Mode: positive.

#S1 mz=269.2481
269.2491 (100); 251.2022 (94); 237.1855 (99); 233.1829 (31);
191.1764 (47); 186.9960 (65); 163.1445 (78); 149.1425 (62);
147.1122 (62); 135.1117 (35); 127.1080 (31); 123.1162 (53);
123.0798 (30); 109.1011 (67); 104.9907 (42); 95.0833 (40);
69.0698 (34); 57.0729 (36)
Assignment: Ion formula C17H33O2+; adduct and structure open. Eluted at 63 s.

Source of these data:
Organism: Ovis aries
Sample: treatment: gestational BPA; dose: low; material: plasma
Study: Metabolomics Workbench ST000686 - GNPS - Lipodomics and Gestational bisphenol A (BPA) exposure
Tags: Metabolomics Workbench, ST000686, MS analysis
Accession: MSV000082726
